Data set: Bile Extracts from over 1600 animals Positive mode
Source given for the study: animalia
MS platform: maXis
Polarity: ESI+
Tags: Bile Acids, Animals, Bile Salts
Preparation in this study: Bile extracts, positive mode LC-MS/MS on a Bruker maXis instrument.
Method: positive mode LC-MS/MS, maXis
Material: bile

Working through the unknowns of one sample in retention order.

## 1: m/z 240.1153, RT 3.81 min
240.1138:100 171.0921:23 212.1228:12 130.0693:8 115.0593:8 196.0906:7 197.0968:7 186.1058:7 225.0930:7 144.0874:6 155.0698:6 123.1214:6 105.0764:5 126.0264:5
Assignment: Candidate ion formulas, none certain: C11H18N3OS+ (59% of fragment height).

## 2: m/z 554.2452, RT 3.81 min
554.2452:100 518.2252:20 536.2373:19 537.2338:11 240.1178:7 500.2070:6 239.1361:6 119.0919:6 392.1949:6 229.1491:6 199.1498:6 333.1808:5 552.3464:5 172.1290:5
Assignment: Losses from the precursor: H2O to 536.2373, 2 H2O to 518.2252, C6H10O5 to 392.1949.

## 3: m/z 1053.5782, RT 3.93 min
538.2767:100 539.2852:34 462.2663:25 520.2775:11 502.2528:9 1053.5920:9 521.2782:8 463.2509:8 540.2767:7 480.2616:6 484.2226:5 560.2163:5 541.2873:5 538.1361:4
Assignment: Composition C52H90N2NaO14S2+; not identified further. Some main peaks are unassigned, so the spectrum may be mixed.

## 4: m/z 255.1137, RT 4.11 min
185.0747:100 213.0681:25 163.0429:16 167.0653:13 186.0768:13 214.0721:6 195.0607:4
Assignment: Composition C15H15N2O2+; not identified further. A better scan would help confirm this. Some main peaks are unassigned, so the spectrum may be mixed.

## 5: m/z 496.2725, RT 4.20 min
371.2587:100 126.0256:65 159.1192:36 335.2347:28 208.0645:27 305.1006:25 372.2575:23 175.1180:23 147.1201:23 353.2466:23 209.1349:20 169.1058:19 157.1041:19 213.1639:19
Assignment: Best ion formula, uncertain: C26H42NO6S+.
Peak assignments: m/z 372.2575 C20H38NO3S+; m/z 353.2466 C24H33O2+; m/z 335.2347 C24H31O+; m/z 305.1006 C16H17O6+; m/z 213.1639 C16H21+; m/z 209.1349 C13H21S+; m/z 208.0645 C7H14NO4S+; m/z 169.1058 C10H17S+; m/z 159.1192 C9H19S+; m/z 157.1041 C9H17S+; m/z 147.1201 C8H19S+

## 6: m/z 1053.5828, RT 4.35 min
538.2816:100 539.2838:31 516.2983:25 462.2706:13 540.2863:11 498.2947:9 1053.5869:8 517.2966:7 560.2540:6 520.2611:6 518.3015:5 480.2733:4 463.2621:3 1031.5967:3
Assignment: Composition C52H90N2NaO14S2+; not identified further. Some main peaks are unassigned, so the spectrum may be mixed.

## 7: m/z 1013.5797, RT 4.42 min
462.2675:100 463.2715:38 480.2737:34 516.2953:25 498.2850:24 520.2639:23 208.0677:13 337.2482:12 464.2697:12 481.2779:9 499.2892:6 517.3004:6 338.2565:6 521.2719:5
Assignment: Best ion formula, uncertain: C52H89N2O13S2+. Another ion of the same compound would help confirm this.

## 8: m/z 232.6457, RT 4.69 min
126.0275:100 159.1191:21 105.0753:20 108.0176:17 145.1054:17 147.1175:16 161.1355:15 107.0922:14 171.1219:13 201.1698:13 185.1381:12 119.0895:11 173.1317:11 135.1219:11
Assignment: Not annotated.

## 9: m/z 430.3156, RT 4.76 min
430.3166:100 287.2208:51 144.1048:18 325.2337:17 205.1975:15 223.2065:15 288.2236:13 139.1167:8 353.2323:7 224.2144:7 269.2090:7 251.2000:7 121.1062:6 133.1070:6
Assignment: Composition C23H44NO6+; not identified further. A better scan would help confirm this.
Peak assignments: m/z 430.3166 precursor; m/z 353.2323 C20H33O5+; m/z 325.2337 C19H33O4+; m/z 287.2208 C16H31O4+; m/z 269.2090 C16H29O3+; m/z 251.2000 C16H27O2+; m/z 223.2065 C15H27O+

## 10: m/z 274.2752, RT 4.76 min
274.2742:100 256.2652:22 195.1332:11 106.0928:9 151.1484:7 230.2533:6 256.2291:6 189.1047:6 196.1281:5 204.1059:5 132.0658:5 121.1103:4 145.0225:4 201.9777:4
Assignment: Composition C16H36NO2+; not identified further. A better scan would help confirm this.

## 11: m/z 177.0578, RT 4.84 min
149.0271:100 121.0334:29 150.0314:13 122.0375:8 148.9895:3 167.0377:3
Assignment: Candidate ion formulas, none certain: C7H13O3S+ (31% of fragment height). Losses from the precursor: C2H4 to 149.0271.

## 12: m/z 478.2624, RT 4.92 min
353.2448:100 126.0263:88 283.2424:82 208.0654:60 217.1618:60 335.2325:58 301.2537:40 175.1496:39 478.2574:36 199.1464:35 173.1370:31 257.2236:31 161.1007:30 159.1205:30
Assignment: Best ion formula, uncertain: C26H40NO5S+.
Peak assignments: m/z 478.2574 precursor; m/z 353.2448 C24H33O2+; m/z 257.2236 C19H29+; m/z 217.1618 C12H25OS+; m/z 208.0654 C7H14NO4S+; m/z 199.1464 C15H19+; m/z 173.1370 C10H21S+; m/z 161.1007 C8H17OS+; m/z 159.1205 C9H19S+

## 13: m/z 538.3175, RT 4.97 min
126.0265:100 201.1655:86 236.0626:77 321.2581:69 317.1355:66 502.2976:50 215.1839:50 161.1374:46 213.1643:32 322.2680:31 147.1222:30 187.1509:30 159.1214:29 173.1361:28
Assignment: Composition C29H48NO6S+; not identified further.
Peak assignments: m/z 502.2976 C29H44NO4S+; m/z 317.1355 C18H21O5+; m/z 215.1839 C13H27S+; m/z 213.1643 C16H21+; m/z 201.1655 C12H25S+; m/z 187.1509 C11H23S+; m/z 173.1361 C10H21S+; m/z 159.1214 C9H19S+

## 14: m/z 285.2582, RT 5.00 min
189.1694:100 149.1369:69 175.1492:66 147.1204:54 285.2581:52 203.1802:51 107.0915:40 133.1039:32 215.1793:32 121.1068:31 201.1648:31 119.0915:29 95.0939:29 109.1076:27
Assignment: Best ion formula, uncertain: C21H33+. A better scan would help confirm this. Some main peaks are unassigned, so the spectrum may be mixed.

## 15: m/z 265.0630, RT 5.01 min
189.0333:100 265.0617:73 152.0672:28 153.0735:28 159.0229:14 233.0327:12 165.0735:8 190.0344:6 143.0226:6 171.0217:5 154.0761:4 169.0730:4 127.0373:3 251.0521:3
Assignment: Candidate ion formulas, none certain: C12H13N2O3S+ (68% of fragment height). The first would be C12H12N2O3S as [M+H]+. Assuming C12H13N2O3S+: main product ions: 189.0333 C6H9N2O3S+, 171.0217 C6H7N2O2S+, 165.0735 C10H13S+, 159.0229 C5H7N2O2S+, 153.0735 C9H13S+.
